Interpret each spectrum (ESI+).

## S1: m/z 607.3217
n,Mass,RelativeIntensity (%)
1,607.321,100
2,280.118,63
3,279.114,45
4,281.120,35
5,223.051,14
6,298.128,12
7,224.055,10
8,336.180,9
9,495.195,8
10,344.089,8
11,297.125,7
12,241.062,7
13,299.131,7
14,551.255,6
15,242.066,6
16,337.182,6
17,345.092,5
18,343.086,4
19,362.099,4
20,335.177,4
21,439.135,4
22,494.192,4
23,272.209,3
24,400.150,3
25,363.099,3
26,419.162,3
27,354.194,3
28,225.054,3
Tentative composition C33H51O6P2+. What was isolated is the M+2 isotope of that ion. Elutes at 3348 s.

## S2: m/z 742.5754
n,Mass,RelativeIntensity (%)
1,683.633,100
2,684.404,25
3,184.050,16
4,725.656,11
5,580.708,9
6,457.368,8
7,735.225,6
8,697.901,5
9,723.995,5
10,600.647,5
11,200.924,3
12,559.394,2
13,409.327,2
Tentative composition C42H81NO7P+. Some main peaks are unassigned, so the spectrum may be mixed. Elutes at 3482 s.

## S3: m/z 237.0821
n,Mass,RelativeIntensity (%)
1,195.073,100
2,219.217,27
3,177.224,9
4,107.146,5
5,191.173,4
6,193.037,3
Probably not a sample metabolite as such: calcium adduct ion, CaC8H21O3S+. A better scan would help confirm this. Elutes at 3469 s.

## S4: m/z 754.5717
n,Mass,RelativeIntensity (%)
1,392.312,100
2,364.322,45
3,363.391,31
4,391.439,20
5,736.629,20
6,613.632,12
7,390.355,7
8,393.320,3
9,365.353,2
Tentative composition C43H81NO7P+. A better scan would help confirm this. Elutes at 3485 s.

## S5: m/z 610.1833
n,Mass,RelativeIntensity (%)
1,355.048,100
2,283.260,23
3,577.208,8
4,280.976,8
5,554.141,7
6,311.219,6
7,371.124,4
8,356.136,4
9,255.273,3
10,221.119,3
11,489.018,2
Reads as siloxane background ion. A better scan would help confirm this. Elutes at 3430 s.

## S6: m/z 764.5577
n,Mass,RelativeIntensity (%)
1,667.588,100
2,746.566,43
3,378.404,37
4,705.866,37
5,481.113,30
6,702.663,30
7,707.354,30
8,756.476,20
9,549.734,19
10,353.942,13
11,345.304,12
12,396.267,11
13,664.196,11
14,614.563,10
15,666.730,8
Composition C44H79NO7P+; not identified further. A better scan would help confirm this. Elutes at 3339 s.

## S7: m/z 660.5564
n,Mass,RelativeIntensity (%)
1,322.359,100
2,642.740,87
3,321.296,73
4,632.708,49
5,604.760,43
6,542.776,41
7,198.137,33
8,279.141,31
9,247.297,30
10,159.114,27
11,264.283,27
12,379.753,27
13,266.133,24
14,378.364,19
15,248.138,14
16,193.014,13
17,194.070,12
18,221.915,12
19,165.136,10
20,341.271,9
Tentative composition C41H74NO5+. Elutes at 3465 s.

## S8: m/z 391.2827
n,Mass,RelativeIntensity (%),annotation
1,149.023,100,C8H5O3+
2,294.315,44,
3,391.281,21,C24H39O4+ precursor
4,293.303,19,
5,167.034,7,C8H7O4+
6,95.085,3,
Tentative composition C24H39O4+. A better scan would help confirm this. Elutes at 3466 s.

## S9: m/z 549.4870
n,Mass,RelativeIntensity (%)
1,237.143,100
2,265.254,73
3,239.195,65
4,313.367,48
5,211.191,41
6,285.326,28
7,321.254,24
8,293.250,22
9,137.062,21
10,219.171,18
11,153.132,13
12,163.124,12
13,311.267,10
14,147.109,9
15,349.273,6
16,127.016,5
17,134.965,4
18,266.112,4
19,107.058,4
Composition C35H65O4+; not identified further. A better scan would help confirm this. Elutes at 3424 s.

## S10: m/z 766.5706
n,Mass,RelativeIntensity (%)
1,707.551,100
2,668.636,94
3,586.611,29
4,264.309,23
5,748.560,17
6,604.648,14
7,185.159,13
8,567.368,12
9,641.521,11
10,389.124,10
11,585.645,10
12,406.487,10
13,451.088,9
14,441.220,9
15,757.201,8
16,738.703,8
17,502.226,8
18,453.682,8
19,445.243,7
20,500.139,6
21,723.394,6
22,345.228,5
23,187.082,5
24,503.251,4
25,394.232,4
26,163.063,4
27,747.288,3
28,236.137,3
Composition C44H81NO7P+; not identified further. A better scan would help confirm this. Elutes at 3470 s.

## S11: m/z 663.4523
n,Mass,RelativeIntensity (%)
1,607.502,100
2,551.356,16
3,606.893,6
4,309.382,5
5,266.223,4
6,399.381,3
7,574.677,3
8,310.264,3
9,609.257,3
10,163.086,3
Composition C42H64O4P+; not identified further. A better scan would help confirm this. Some main peaks are unassigned, so the spectrum may be mixed. Elutes at 3430 s.

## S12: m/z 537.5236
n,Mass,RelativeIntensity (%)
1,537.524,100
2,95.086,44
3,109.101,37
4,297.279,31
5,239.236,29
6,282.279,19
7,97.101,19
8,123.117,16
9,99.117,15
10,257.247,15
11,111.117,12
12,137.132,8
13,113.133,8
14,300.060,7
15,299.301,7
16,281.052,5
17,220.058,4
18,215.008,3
Candidate ion formulas, none certain: C35H69O3+, score 0.87. If right, neutral C35H68O3, [M+H]+. Under C35H69O3+: fragments: 297.279 C19H37O2+, 257.247 C16H33O2+, 239.236 C16H31O+, 137.132 C10H17+, 123.117 C9H15+, 113.133 C8H17+, 111.117 C8H15+, 109.101 C8H13+, 99.117 C7H15+, 97.101 C7H13+, 95.086 C7H11+. Elutes at 3432 s.

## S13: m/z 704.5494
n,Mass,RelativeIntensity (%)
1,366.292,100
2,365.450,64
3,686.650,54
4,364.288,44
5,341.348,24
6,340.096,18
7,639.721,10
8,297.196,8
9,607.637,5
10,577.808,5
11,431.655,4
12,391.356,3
Tentative composition C39H77NO7P+. What was isolated is the M+2 isotope of that ion. Elutes at 3381 s.

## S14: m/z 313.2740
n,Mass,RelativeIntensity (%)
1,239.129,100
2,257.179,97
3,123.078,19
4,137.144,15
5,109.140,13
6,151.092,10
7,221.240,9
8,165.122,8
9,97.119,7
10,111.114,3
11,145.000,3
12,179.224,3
Composition C19H37O3+; not identified further. A better scan would help confirm this. Some main peaks are unassigned, so the spectrum may be mixed. Elutes at 3436 s.

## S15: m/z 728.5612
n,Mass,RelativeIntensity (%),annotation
1,392.262,100,
2,364.219,43,
3,390.280,34,C27H36NO+
4,337.278,21,
5,710.575,19,
6,365.295,9,
7,339.341,7,
8,711.501,6,
9,393.064,2,
Likely formula C41H78NO7P ([M+H]+, ion C41H79NO7P+). Likely class: Glycerophospholipids. A better scan would help confirm this. Elutes at 3452 s.

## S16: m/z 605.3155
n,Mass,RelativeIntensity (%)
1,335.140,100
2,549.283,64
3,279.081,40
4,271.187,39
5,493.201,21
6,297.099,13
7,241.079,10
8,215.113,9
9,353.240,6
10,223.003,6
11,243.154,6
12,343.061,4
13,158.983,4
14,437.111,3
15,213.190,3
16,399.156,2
Composition C33H51O6P2+; not identified further. A better scan would help confirm this. Elutes at 3345 s.

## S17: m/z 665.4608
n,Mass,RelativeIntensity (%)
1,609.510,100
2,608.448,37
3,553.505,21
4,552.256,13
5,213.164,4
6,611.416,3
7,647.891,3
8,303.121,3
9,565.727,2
Tentative composition C42H64O4P+. What was isolated is the M+2 isotope of that ion. Elutes at 3437 s.

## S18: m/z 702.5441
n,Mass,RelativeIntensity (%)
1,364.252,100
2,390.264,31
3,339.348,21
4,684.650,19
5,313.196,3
Tentative composition C39H77NO7P+. Elutes at 3376 s.

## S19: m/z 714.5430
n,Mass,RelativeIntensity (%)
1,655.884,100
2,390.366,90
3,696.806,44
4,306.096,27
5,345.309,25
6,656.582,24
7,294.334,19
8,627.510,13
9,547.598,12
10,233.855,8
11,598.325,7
Composition C40H77NO7P+; not identified further. A better scan would help confirm this. Some main peaks are unassigned, so the spectrum may be mixed. Elutes at 3321 s.

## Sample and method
Sample origin: Homo sapiens
Acquired on: LTQ Orbitrap Velos
Study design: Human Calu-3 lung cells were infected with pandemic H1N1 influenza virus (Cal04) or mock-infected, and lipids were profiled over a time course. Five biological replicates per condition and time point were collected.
Treatment: mock infection
Strain: Calu-3
Extract: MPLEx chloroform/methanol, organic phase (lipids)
Material: cultured lung cells, lipid extract
Time: 24 h
Method: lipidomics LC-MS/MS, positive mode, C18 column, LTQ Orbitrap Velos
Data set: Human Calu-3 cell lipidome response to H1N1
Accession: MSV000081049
